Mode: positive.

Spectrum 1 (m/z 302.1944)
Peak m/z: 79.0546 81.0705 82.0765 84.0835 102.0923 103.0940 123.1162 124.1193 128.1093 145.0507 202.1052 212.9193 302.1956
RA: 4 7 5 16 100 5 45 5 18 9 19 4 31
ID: Tentatively CC1(C)CC(OC(=O)CCC(=O)O)CC(C)(C)N1CCO or a related isomer (C15H27NO5, [M+H]+). Estimated probability 0.50. RT = 0.6 min.
Ranked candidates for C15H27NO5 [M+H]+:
  CC1(C)CC(O)CC(C)(C)N1CCOC(=O)CCC(=O)O, p=30%
  CC1(C)CC(OC(=O)CCC(=O)O)CC(C)(C)N1CCO, p=30%
  not listed, p=40%
Annotated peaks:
  81.0705 = C6H9+
  102.0923 = C5H12NO+
  123.1162 = C9H15+ loss of C6H13NO5
  145.0507 = C6H9O4+ loss of C9H19NO
  302.1956 = precursor

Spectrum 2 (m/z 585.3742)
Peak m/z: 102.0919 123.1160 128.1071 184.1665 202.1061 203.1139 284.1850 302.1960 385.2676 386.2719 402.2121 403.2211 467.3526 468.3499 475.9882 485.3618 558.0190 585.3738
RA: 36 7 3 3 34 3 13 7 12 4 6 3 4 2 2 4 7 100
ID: Likely formula C30H52N2O9 ([M+H]+, ion C30H53N2O9+). Estimated probability 0.72. RT = 2.6 min.
Annotated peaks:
  102.0919 = C5H12NO+
  123.1160 = C9H15+
  128.1071 = C7H14NO+
  202.1061 = C9H16NO4+
  284.1850 = C15H26NO4+
  302.1960 = C15H28NO5+
  385.2676 = C20H37N2O5+
  402.2121 = C19H32NO8+ loss of C11H21NO
  485.3618 = C26H49N2O6+ loss of C4H4O3
  585.3738 = precursor

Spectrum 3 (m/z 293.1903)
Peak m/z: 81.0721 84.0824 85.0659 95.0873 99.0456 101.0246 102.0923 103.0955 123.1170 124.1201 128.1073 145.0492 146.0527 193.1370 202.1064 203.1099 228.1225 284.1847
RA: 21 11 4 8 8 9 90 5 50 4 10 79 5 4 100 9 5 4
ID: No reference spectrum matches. No formula scored well. Fragments with one fitting formula: 123.1170 C9H15+, 102.0923 C5H12NO+. RT = 2.6 min

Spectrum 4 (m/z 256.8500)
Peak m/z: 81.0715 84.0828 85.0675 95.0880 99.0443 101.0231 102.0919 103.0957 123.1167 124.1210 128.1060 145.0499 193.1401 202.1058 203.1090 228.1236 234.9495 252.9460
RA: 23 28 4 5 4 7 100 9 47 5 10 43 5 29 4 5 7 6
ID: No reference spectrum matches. No formula scored well. RT = 2.7 min

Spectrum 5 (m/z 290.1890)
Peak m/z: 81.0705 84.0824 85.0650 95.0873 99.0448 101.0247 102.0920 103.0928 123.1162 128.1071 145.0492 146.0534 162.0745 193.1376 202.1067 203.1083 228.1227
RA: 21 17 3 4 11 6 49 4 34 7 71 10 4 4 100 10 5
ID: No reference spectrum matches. No formula scored well. Fragments with one fitting formula: 102.0920 C5H12NO+, 99.0448 C5H7O2+, 81.0705 C6H9+. RT = 2.9 min

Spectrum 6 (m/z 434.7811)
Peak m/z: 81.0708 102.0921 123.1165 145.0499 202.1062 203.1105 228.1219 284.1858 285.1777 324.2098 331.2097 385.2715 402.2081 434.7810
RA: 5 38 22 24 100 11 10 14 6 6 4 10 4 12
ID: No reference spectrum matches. No formula scored well. Fragments with one fitting formula: 123.1165 C9H15+, 102.0921 C5H12NO+. RT = 2.9 min

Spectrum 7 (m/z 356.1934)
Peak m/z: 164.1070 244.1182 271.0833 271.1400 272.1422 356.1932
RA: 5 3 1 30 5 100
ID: Likely formula C18H27N3O3 ([M+Na]+, ion C18H27N3NaO3+). Another ion of the same compound would help confirm this. Estimated probability 0.73. RT = 2.9 min.
Annotated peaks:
  164.1070 = C10H14NO+ loss of C8H13N2NaO2
  271.1400 = C14H20N2NaO2+ loss of C4H7NO
  356.1932 = precursor

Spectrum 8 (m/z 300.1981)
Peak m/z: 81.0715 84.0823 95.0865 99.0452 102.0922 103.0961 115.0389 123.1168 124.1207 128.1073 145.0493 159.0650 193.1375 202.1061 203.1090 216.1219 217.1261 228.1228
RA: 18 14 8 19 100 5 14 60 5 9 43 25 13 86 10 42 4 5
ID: Likely magnesium adduct ion: MgC12H31NO4Na+. Estimated probability 0.56. RT = 3.0 min

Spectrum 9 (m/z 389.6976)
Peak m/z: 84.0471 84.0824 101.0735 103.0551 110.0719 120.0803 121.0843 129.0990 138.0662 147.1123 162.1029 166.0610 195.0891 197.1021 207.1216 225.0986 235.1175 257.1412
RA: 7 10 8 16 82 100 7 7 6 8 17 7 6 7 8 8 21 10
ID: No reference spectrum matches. No formula scored well. Fragments with one fitting formula: 147.1123 C6H15N2O2+, 103.0551 C8H7+. RT = 3.1 min

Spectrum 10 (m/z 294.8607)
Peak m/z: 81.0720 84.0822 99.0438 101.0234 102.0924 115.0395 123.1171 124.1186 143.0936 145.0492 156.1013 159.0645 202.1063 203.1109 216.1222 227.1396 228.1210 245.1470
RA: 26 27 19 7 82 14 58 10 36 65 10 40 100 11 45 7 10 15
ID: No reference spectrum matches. No formula scored well. RT = 3.1 min

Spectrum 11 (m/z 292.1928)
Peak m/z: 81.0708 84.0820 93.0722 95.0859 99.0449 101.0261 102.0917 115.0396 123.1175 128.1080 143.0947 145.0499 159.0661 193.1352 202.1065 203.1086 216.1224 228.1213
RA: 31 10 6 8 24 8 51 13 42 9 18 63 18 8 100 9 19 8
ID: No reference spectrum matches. No formula scored well. Fragments with one fitting formula: 128.1080 C7H14NO+, 123.1175 C9H15+, 115.0396 C5H7O3+, 99.0449 C5H7O2+, 95.0859 C7H11+, 84.0820 C5H10N+, 81.0708 C6H9+. RT = 3.2 min

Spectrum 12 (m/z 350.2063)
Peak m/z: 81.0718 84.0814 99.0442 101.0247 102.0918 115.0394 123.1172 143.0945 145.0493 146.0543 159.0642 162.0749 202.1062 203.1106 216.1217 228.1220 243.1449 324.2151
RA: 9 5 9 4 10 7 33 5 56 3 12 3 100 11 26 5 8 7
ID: Likely formula C18H27N3O4 ([M+H]+, ion C18H28N3O4+). This scan alone may not settle the call. Estimated probability 0.73. RT = 3.2 min.
Ranked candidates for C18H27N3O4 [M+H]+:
  Leu-Ala-Phe, CC(C)CC(N)C(=O)NC(C)C(=O)NC(Cc1ccccc1)C(=O)O, p=6%
  Phe-Ala-Ile, CCC(C)C(NC(=O)C(C)NC(=O)C(N)Cc1ccccc1)C(=O)O, p=6%
  Phe-Ile-Ala, CCC(C)C(NC(=O)C(N)Cc1ccccc1)C(=O)NC(C)C(=O)O, p=4%
  Ala-Phe-Leu, CC(C)CC(NC(=O)C(Cc1ccccc1)NC(=O)C(C)N)C(=O)O, p=4%
  Phe-Leu-Ala, CC(C)CC(NC(=O)C(N)Cc1ccccc1)C(=O)NC(C)C(=O)O, p=4%
  not listed, p=76%
Annotated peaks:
  84.0814 = C5H10N+
  99.0442 = C5H7O2+
  102.0918 = C5H12NO+
  115.0394 = C5H7O3+
  123.1172 = C9H15+
  145.0493 = C6H9O4+
  202.1062 = C9H16NO4+ loss of C9H12N2
  216.1217 = C10H18NO4+ loss of C8H10N2
  228.1220 = C11H18NO4+ loss of C7H10N2

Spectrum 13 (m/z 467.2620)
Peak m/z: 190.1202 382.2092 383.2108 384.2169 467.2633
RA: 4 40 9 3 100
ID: Best ion formula, uncertain: C24H36N4NaO4+. Estimated probability 0.56. RT = 3.3 min.
Ranked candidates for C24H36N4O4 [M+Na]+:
  CCCNC(=O)N(C)CC1Oc2ncc(C3=CCCC3)cc2C(=O)N(C(C)CO)CC1C, p=7%
  CC(C)NC(=O)N1CCC(CC(=O)O)C(CCN2CC3CC(C2)c2cccc(=O)n2C3)C1, p=4%
  not listed, p=89%
Annotated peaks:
  382.2092 = C20H29N3NaO3+ loss of C4H7NO
  467.2633 = precursor

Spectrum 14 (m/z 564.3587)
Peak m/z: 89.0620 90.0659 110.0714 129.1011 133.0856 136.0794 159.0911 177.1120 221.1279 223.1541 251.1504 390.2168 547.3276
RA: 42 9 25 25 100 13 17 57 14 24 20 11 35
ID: [M+NH4]+ of C24H50O13, probably dodecaethylene glycol, OCCOCCOCCOCCOCCOCCOCCOCCOCCOCCOCCOCCO. Likely class: Organooxygen compounds. Estimated probability 0.79. RT = 3.3 min.
Ranked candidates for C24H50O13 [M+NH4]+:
  dodecaethylene glycol, OCCOCCOCCOCCOCCOCCOCCOCCOCCOCCOCCOCCO, p=79%
  not listed, p=21%
Annotated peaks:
  133.0856 = C6H13O3+ from *CCOCCOCCO
  177.1120 = C8H17O4+ from *CCOCCOCCOCCO
  223.1541 = C10H23O5+ from *CCOCCOCCOCCOCCO
  251.1504 = C11H23O6+ from *COCCOCCOCCOCCOCCO

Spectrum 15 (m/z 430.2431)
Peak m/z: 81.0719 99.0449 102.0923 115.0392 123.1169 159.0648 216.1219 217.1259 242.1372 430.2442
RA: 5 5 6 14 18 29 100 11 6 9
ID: [M+H]+ of C21H35NO8, probably COC(=O)CCC(=O)OCCN1C(C)(C)CC(OC(=O)CCC(=O)OC)CC1(C)C. Estimated probability 0.78. RT = 3.4 min.
Ranked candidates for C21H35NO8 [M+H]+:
  COC(=O)CCC(=O)OCCN1C(C)(C)CC(OC(=O)CCC(=O)OC)CC1(C)C, p=78%
  not listed, p=22%
Annotated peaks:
  99.0449 = C5H7O2+
  102.0923 = C5H12NO+
  115.0392 = C5H7O3+ from *C(=O)CCC(=O)OC
  123.1169 = C9H15+
  159.0648 = C7H11O4+ from *CCOC(=O)CCC(=O)OC
  216.1219 = C10H18NO4+
  242.1372 = C12H20NO4+ loss of C9H16O4
  430.2442 = precursor

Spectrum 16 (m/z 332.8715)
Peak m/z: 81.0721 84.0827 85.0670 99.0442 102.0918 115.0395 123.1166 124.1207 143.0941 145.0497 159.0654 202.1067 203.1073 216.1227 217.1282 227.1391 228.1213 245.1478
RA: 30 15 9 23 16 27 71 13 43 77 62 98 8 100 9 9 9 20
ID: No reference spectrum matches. No formula scored well. Fragments with one fitting formula: 123.1166 C9H15+, 115.0395 C5H7O3+. RT = 3.4 min

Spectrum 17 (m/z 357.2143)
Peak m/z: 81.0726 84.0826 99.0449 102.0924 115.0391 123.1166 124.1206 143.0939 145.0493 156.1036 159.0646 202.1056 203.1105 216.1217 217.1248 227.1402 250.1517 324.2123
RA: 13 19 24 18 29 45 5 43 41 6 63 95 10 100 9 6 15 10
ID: Likely magnesium adduct ion: MgC17H34N2O2Cl+. Estimated probability 0.51. RT = 3.5 min

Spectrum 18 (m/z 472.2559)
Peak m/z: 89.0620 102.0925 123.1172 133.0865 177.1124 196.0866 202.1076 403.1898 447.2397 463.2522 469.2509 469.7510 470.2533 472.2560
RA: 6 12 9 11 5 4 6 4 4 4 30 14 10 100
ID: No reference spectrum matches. No formula scored well. Fragments with one fitting formula: 123.1172 C9H15+, 102.0925 C5H12NO+. RT = 3.8 min

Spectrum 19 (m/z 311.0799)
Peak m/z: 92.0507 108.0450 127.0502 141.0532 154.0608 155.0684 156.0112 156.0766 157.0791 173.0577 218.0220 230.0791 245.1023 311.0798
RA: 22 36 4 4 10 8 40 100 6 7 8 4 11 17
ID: [M+H]+ of C12H14N4O4S, probably Sulfadimethoxine, COc1cc(NS(=O)(=O)c2ccc(N)cc2)nc(OC)n1. Estimated probability 0.79. RT = 3.8 min.
Ranked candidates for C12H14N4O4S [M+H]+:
  Sulfadimethoxine, COc1cc(NS(=O)(=O)c2ccc(N)cc2)nc(OC)n1, p=79%
  sulphamoprine, COc1cc(OC)nc(NS(=O)(=O)c2ccc(N)cc2)n1, p=9%
  Sulfadoxine, COc1ncnc(NS(=O)(=O)c2ccc(N)cc2)c1OC, p=5%
  not listed, p=7%
Annotated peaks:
  92.0507 = C6H6N+ from *c1ccc(N)cc1
  108.0450 = C6H6NO+
  154.0608 = C6H8N3O2+ from *Nc1cc(OC)nc(OC)n1
  156.0112 = C6H6NO2S+ from *S(=O)(=O)c1ccc(N)cc1
  156.0766 = C6H10N3O2+ from *Nc1cc(OC)nc(OC)n1
  218.0220 = C6H8N3O4S+ from *S(=O)(=O)Nc1cc(OC)nc(OC)n1
  245.1023 = C12H13N4O2+ loss of H2O2S
  311.0798 = precursor

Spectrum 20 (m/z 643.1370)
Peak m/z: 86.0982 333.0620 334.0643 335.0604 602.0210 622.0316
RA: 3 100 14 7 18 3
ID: Best ion formula, uncertain: C24H28N8NaO8S2+. Estimated probability 0.79. RT = 3.9 min

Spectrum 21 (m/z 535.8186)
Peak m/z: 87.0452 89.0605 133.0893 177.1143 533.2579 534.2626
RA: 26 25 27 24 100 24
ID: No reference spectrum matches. No formula scored well. Fragments with one fitting formula: 89.0605 C4H9O2+, 87.0452 C4H7O2+. RT = 3.9 min

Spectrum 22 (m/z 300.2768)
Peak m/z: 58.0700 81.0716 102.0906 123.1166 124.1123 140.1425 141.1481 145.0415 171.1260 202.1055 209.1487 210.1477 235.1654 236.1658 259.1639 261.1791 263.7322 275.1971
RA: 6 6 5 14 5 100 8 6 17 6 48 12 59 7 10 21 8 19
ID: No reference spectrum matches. No formula scored well. RT = 4.0 min

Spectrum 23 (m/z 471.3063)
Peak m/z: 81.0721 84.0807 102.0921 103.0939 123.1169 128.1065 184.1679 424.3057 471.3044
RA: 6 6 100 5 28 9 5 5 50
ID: Likely formula C24H42N2O7 ([M+H]+, ion C24H43N2O7+). Estimated probability 0.80. RT = 4.7 min.
Annotated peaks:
  84.0807 = C5H10N+
  102.0921 = C5H12NO+
  123.1169 = C9H15+
  128.1065 = C7H14NO+
  471.3044 = precursor

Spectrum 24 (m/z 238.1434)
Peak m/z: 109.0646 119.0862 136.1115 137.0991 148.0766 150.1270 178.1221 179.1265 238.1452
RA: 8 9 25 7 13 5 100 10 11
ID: Likely formula C13H19NO3 ([M+H]+, ion C13H20NO3+). Estimated probability 0.86. RT = 4.9 min.
Annotated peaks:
  109.0646 = C7H9O+ loss of C6H11NO2
  119.0862 = C9H11+ loss of C4H9NO3
  136.1115 = C9H14N+ loss of C4H6O3
  148.0766 = C9H10NO+ loss of C4H10O2
  150.1270 = C10H16N+ loss of C3H4O3
  178.1221 = C11H16NO+ loss of C2H4O2
  238.1452 = precursor

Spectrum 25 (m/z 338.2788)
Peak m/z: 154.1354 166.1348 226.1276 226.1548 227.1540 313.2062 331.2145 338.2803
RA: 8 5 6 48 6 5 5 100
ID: Best ion formula, uncertain: C19H36N3O2+. Estimated probability 0.58. RT = 5.0 min.
Annotated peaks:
  166.1348 = C9H16N3+ loss of C10H20O2
  226.1548 = C11H20N3O2+ loss of C8H16
  338.2803 = precursor

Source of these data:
Sample origin: Mus musculus
MS platform: impact
Preparation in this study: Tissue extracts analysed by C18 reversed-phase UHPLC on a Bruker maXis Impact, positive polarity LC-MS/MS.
Run details: material: cervix; treatment: GBS colonization; method: C18 RP-UHPLC positive maXis Impact
Accession: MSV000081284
